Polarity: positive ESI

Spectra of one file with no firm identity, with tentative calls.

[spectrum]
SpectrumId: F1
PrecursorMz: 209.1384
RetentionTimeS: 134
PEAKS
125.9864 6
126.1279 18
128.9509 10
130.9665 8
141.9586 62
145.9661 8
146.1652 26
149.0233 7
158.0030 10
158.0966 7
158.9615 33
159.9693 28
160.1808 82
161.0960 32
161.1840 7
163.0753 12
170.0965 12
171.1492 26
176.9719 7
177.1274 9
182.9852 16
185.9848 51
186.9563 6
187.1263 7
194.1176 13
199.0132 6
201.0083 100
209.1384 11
The ion is C9H21O5+. A better scan would help confirm this. Some main peaks are unassigned, so the spectrum may be mixed.

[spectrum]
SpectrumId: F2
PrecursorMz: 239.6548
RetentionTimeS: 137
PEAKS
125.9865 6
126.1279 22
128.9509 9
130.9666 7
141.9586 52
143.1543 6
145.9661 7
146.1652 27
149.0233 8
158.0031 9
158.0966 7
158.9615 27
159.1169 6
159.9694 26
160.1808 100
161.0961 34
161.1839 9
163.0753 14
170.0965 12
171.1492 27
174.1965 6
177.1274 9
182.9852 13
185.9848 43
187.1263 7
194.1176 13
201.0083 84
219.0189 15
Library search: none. Formula: undetermined.

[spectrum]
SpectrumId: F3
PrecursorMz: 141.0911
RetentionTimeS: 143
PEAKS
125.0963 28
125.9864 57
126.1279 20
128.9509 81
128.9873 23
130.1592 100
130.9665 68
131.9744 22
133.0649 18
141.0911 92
Ion C8H13O2+, likely [M+H]+ of C8H12O2; structure open. Some main peaks are unassigned, so the spectrum may be mixed.

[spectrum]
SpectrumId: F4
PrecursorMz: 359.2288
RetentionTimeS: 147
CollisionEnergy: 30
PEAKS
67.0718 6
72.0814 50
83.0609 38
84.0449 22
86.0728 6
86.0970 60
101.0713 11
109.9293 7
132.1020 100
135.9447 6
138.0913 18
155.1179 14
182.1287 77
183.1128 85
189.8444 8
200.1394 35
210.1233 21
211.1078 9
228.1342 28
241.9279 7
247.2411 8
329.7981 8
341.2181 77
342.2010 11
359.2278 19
Tentatively Gln-Val-Leu, CC(C)CC(NC(=O)C(NC(=O)C(N)CCC(N)=O)C(C)C)C(=O)O or a related isomer (C16H30N4O5, [M+H]+). Estimated probability 0.51.
Assigned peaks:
- m/z 359.2278 C16H31N4O5+ (precursor)
- m/z 228.1342 C10H18N3O3+
- m/z 211.1078 C10H15N2O3+
- m/z 200.1394 C9H18N3O2+
- m/z 183.1128 C9H15N2O2+
- m/z 182.1287 C9H16N3O+
- m/z 155.1179 C8H15N2O+
- m/z 138.0913 C8H12NO+
- m/z 132.1020 C6H14NO2+
- m/z 101.0713 C4H9N2O+
- m/z 86.0970 C5H12N+
- m/z 84.0449 C4H6NO+
- m/z 83.0609 C4H7N2+
- m/z 72.0814 C4H10N+
Candidates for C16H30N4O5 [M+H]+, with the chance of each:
- Gln-Val-Leu, CC(C)CC(NC(=O)C(NC(=O)C(N)CCC(N)=O)C(C)C)C(=O)O (0.33)
- Gln-Val-Ile, CCC(C)C(NC(=O)C(NC(=O)C(N)CCC(N)=O)C(C)C)C(=O)O (0.12)
- other (0.55)

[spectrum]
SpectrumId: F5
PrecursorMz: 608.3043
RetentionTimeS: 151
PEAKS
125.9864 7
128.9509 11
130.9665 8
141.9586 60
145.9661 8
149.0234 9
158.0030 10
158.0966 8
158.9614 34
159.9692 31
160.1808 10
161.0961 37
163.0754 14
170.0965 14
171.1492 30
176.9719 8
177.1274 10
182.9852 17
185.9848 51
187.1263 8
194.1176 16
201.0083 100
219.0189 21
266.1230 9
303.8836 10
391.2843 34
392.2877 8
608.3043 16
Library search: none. Formula: undetermined. Small ions: 170.0965 C12H12N+, 160.1808 C8H22N3+, 158.0966 C11H12N+, 149.0234 C8H5O3+.

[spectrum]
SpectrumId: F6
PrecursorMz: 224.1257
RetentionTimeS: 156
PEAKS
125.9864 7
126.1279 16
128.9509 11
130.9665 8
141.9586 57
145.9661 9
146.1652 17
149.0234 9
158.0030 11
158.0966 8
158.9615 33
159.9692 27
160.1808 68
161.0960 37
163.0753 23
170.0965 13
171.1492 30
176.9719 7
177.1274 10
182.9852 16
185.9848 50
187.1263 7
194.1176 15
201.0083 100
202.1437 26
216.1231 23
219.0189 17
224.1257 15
The ion is C10H19NNaO3+. This ion alone may not settle the call. Some main peaks are unassigned, so the spectrum may be mixed.

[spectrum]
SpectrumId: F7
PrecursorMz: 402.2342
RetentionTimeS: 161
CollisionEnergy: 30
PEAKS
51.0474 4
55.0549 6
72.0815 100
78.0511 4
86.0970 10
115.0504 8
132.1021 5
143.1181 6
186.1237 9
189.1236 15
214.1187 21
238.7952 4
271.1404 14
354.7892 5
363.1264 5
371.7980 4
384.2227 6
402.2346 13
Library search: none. Tentative formulas, best first: C17H32N5O6+, score 0.47. Small ions: 143.1181 C7H15N2O+, 132.1021 C6H14NO2+, 115.0504 C4H7N2O2+, 86.0970 C5H12N+, 72.0815 C4H10N+.

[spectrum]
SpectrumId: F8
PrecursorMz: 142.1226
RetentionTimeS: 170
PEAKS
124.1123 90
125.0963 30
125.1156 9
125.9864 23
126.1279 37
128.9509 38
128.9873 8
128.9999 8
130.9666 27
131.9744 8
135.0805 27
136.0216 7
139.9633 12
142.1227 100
The ion is C8H16NO+. May be an in-source fragment.

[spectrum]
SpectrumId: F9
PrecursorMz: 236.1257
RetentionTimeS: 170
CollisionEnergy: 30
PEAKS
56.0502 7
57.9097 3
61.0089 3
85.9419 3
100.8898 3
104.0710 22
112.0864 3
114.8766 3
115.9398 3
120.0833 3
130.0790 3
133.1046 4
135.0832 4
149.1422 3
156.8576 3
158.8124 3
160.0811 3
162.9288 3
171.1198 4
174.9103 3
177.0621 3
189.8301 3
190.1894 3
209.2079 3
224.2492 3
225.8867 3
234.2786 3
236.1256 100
The ion is C11H19NNaO3+. This ion alone may not settle the call.

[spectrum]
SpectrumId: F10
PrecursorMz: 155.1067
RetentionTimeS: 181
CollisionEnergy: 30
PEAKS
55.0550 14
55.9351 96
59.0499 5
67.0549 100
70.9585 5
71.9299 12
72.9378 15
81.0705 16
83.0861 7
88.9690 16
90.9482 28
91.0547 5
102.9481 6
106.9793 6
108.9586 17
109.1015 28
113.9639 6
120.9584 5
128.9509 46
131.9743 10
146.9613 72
The ion is C9H15O2+. This ion alone may not settle the call. Some main peaks are unassigned, so the spectrum may be mixed.

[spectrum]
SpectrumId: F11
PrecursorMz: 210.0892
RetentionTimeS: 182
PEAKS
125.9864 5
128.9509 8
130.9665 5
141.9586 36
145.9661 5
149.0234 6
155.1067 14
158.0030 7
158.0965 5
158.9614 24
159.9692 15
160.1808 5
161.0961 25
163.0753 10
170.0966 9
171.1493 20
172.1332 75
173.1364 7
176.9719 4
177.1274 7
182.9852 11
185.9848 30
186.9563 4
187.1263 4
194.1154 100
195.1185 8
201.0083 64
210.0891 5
The ion is C9H17KNO2+. This ion alone may not settle the call. Some main peaks are unassigned, so the spectrum may be mixed.

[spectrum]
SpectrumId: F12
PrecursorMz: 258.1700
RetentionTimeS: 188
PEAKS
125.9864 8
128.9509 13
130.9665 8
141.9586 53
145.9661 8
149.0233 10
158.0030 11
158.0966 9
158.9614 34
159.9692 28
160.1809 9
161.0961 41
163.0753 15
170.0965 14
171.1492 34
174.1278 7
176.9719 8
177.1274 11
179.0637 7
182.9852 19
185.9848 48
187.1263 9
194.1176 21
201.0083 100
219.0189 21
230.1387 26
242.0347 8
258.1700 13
The ion is C13H24NO4+. A better scan would help confirm this. Some main peaks are unassigned, so the spectrum may be mixed.

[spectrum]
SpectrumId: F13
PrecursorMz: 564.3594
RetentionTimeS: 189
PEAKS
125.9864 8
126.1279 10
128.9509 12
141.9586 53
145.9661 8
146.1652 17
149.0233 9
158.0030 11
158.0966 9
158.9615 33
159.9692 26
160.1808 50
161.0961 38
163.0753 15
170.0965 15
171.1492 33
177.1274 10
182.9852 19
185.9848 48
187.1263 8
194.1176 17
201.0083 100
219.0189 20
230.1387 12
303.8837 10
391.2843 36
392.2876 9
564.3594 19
The ion is C24H54NO13+. A better scan would help confirm this. Some main peaks are unassigned, so the spectrum may be mixed.

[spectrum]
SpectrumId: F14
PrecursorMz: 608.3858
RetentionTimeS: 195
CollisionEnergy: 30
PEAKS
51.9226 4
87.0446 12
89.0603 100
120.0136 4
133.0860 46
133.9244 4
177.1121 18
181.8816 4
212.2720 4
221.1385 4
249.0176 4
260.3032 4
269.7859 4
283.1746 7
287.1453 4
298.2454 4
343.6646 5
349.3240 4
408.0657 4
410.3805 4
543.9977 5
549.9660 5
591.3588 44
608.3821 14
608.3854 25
[M+NH4]+ of C26H54O14, probably HO-PEG13-OH, OCCOCCOCCOCCOCCOCCOCCOCCOCCOCCOCCOCCOCCO. Likely class: Organooxygen compounds. Estimated probability 0.71.
Assigned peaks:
- m/z 608.3854 C26H58NO14+ (precursor)
- m/z 608.3821 C26H58NO14+ (precursor)
- m/z 591.3588 C26H55O14+ (NH3 lost)
- m/z 221.1385 C10H21O5+ (piece *CCOCCOCCOCCOCCO)
- m/z 177.1121 C8H17O4+ (piece *CCOCCOCCOCCO)
- m/z 133.0860 C6H13O3+ (piece *CCOCCOCCO)
- m/z 89.0603 C4H9O2+ (piece *CCOCCO)
- m/z 87.0446 C4H7O2+
Candidates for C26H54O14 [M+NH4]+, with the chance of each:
- HO-PEG13-OH, OCCOCCOCCOCCOCCOCCOCCOCCOCCOCCOCCOCCOCCO (0.71)
- other (0.29)

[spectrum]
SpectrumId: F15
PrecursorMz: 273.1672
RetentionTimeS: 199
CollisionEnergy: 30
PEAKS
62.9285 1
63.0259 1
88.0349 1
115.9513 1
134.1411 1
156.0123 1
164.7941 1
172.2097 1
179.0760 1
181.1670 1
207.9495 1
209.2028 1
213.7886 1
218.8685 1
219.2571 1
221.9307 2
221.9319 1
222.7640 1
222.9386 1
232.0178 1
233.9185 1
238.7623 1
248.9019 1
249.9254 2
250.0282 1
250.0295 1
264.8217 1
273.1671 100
The ion is C12H26NaO5+. This ion alone may not settle the call.

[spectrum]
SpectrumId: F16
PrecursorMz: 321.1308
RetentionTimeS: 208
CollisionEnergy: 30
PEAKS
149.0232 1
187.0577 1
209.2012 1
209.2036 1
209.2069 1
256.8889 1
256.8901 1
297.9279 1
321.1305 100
The ion is C15H22NaO6+. This ion alone may not settle the call.

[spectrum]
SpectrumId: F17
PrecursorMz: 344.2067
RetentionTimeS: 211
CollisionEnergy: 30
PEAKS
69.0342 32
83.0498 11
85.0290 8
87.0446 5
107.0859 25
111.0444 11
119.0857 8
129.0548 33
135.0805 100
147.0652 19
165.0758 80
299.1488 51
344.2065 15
Best ion formula, uncertain: C17H30NO6+. Estimated probability 0.64.
Assigned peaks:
- m/z 344.2065 C17H30NO6+ (precursor)
- m/z 165.0758 C6H13O5+
- m/z 147.0652 C6H11O4+
- m/z 135.0805 C9H11O+
- m/z 129.0548 C6H9O3+
- m/z 119.0857 C9H11+
- m/z 111.0444 C6H7O2+
- m/z 107.0859 C8H11+
- m/z 87.0446 C4H7O2+
- m/z 85.0290 C4H5O2+
- m/z 83.0498 C5H7O+
- m/z 69.0342 C4H5O+

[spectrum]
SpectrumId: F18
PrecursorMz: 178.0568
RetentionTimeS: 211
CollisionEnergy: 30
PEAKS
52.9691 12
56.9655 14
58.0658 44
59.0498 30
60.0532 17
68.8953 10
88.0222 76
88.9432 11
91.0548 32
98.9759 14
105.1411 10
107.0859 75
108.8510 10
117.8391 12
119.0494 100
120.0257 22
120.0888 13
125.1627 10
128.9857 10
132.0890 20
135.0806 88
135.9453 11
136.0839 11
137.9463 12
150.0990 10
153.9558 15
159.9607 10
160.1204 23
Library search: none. Formula: undetermined.

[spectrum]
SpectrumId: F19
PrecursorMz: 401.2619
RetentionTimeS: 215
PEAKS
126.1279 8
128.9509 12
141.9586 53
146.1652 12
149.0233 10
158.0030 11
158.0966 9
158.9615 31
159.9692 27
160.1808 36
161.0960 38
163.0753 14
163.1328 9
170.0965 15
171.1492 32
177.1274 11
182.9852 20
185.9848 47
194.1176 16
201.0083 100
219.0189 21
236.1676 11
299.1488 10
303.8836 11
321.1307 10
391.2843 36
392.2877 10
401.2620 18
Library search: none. Formula: undetermined. Small ions: 170.0965 C12H12N+, 158.0966 C11H12N+, 149.0233 C8H5O3+, 146.1652 C7H20N3+, 126.1279 C8H16N+.
